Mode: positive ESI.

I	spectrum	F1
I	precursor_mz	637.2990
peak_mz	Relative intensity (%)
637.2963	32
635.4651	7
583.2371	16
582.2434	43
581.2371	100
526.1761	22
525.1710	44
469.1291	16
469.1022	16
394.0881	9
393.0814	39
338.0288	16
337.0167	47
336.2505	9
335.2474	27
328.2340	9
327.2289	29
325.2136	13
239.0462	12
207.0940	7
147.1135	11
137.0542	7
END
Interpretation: Precursor loses C4H8 to 581.2371. No formula scored well. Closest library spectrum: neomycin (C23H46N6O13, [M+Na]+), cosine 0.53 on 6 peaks; too weak to name it. RT = 12.3 min

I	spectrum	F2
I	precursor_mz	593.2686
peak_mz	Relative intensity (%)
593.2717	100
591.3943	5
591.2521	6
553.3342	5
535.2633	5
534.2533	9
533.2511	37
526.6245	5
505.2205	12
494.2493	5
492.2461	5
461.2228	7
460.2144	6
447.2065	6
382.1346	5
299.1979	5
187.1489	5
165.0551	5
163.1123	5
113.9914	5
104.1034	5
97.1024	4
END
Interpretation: Precursor loses C5H8O4 to 461.2228. Best ion formula, uncertain: C32H42NaO9+. A better scan would help confirm this. RT = 12.3 min

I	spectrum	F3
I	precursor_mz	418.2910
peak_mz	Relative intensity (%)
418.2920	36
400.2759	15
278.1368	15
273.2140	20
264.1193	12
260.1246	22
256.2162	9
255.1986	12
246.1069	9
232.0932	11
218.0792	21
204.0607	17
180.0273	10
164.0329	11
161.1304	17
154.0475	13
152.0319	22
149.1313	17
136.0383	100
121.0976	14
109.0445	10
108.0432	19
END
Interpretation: Best ion formula, uncertain: C25H40NO4+. A better scan would help confirm this. (p = 0.84). RT = 12.5 min

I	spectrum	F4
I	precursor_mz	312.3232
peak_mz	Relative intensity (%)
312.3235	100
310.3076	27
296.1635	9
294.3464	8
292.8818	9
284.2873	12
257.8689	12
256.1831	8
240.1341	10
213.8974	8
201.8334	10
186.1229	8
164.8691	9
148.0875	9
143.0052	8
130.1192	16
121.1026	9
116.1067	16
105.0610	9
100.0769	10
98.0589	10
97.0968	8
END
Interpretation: Best ion formula, uncertain: C20H42NO+. A better scan would help confirm this. RT = 13.2 min

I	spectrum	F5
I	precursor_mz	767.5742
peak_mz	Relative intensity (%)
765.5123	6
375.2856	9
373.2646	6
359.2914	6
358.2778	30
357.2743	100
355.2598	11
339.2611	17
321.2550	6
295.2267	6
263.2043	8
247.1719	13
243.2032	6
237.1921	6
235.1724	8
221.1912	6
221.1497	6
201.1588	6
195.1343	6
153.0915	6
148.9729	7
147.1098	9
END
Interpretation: Composition C48H79O7+; not identified further. A better scan would help confirm this. Some main peaks are unassigned, so the spectrum may be mixed. RT = 13.3 min

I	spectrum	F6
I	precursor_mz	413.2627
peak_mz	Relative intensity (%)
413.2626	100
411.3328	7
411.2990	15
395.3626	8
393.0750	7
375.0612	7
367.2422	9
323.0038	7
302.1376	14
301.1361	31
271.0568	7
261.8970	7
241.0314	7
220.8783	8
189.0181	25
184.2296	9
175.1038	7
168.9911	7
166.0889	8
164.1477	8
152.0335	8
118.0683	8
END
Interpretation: Best ion formula, uncertain: C24H38NaO4+. A better scan would help confirm this. RT = 13.5 min

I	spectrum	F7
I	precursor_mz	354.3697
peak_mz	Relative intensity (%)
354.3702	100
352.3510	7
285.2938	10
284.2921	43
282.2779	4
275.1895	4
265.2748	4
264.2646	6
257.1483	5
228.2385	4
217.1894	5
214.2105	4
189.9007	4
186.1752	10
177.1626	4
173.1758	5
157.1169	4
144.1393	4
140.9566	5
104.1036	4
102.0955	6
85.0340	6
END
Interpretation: Composition C23H48NO+; not identified further. A better scan would help confirm this. RT = 13.9 min

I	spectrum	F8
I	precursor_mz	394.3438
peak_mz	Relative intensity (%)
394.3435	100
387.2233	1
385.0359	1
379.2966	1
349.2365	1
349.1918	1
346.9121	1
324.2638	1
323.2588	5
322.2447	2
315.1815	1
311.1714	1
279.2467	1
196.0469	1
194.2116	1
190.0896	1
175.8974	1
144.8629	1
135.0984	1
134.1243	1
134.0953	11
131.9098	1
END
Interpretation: Tentatively DODPA, CC(C)(C)CC(C)(C)c1ccc(Nc2ccc(C(C)(C)CC(C)(C)C)cc2)cc1 (C28H43N, [M+H]+). A better scan would help confirm this. (p = 0.66). RT = 14.1 min.
Structure candidates for C28H43N [M+H]+, most likely first: DODPA, CC(C)(C)CC(C)(C)c1ccc(Nc2ccc(C(C)(C)CC(C)(C)C)cc2)cc1: 0.66; CCCCCC(C)(C)c1ccc(Nc2ccc(C(C)(C)CCCCC)cc2)cc1: 0.11; CCC(C)(C)C(C)(C)c1ccc(Nc2ccc(C(C)(C)C(C)(C)CC)cc2)cc1: 0.04; not listed: 0.19

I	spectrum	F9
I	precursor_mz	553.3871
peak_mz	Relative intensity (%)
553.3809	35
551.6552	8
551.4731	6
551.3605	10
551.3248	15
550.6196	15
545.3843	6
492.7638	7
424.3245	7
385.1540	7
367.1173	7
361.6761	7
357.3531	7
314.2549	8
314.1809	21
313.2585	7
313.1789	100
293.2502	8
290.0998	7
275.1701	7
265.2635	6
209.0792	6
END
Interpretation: Tentatively vitamin e succinate, Cc1c(C)c2c(c(C)c1OC(=O)CCC(=O)O)CCC(C)(CCCC(C)CCCC(C)CCCC(C)C)O2 or a related isomer (C33H54O5, [M+Na]+). (p = 0.56). RT = 14.4 min.
Structure candidates for C33H54O5 [M+Na]+, most likely first: vitamin e succinate, Cc1c(C)c2c(c(C)c1OC(=O)CCC(=O)O)CCC(C)(CCCC(C)CCCC(C)CCCC(C)C)O2: 0.56; not listed: 0.44

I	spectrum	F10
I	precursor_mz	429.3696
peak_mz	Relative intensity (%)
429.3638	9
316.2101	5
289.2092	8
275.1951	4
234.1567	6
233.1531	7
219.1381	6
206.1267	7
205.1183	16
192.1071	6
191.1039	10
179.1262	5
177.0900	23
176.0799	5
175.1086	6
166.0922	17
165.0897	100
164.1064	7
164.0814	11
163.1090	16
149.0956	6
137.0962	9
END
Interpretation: Composition C29H49O2+; not identified further. A better scan would help confirm this. (p = 0.94). RT = 14.9 min

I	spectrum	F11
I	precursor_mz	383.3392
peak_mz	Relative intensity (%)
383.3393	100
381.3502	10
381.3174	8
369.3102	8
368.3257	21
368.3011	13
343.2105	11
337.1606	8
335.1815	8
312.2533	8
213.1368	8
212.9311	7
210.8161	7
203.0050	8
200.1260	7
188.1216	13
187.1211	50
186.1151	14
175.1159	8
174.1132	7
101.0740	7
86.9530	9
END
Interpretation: Best ion formula, uncertain: C26H43N2+. A better scan would help confirm this. RT = 15.2 min

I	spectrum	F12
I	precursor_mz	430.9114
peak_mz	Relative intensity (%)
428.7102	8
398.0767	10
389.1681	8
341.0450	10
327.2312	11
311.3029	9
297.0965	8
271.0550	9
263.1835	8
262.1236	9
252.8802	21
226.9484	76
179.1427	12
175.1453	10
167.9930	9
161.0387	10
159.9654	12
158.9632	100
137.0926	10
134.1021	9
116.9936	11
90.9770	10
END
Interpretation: Reads as inorganic or metal-containing ion. A better scan would help confirm this. (p = 0.73). RT = 16.1 min

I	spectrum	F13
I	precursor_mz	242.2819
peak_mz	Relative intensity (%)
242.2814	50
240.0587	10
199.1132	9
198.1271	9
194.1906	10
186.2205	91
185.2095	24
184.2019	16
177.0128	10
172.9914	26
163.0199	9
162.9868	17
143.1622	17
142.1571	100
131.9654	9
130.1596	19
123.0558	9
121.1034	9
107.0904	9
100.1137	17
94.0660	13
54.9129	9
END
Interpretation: Precursor loses C4H8 to 186.2205. Composition C16H36N+; not identified further. A better scan would help confirm this. Some main peaks are unassigned, so the spectrum may be mixed. RT = 16.2 min

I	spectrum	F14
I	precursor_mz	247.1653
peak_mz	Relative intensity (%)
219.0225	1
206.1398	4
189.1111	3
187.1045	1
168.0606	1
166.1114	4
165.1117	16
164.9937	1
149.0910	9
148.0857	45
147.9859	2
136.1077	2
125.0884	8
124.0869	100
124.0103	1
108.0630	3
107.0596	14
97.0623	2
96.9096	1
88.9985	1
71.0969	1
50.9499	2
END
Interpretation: Best ion formula, uncertain: C12H19N6+. (p = 0.74). RT = 16.2 min

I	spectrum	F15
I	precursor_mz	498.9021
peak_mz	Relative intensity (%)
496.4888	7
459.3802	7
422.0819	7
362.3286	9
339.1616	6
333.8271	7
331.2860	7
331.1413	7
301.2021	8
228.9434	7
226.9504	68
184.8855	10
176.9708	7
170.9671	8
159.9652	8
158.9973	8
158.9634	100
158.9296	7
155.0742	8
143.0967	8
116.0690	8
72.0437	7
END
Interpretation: Reads as inorganic or metal-containing ion. A better scan would help confirm this. (p = 0.77). RT = 16.2 min

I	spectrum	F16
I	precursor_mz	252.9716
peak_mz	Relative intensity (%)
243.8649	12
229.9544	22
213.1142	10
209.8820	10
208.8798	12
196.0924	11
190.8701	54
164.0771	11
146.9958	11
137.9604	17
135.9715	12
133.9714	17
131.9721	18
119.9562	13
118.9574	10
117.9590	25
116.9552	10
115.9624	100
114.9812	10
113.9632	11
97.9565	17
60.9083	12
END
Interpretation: Reads as inorganic or metal-containing ion. A better scan would help confirm this. (p = 0.78). RT = 16.4 min

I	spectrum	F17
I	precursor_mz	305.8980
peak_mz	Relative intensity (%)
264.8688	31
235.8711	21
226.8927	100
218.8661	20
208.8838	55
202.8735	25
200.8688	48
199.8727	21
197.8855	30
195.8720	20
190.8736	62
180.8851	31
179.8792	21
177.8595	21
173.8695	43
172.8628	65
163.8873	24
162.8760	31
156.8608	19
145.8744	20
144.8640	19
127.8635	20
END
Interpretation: Reads as inorganic or metal-containing ion. A better scan would help confirm this. (p = 0.63). RT = 16.6 min

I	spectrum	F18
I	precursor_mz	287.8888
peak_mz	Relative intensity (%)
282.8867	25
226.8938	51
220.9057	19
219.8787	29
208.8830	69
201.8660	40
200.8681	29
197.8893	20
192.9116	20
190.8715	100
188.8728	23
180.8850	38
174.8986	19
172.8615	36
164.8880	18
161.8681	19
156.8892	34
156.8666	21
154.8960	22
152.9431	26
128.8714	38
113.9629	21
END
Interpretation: Best ion formula, uncertain: C4H5Cl2KNO5S+. A better scan would help confirm this. RT = 16.7 min

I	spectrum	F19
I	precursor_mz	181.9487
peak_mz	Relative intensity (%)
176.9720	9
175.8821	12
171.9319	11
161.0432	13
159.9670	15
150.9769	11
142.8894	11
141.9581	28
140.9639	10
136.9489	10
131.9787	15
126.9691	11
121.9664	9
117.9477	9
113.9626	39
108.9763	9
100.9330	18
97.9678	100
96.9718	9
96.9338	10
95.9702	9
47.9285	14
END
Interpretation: Reads as inorganic or metal-containing ion. A better scan would help confirm this. (p = 0.77). RT = 17.0 min

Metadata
Organisms in the study include: Homo sapiens, Rattus norvegicus
Instrument: maXis
Preparation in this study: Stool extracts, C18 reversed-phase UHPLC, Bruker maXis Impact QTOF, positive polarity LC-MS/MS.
Material: stool
Method: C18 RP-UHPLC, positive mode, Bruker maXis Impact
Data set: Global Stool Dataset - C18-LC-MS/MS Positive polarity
Tags: Stool
Repository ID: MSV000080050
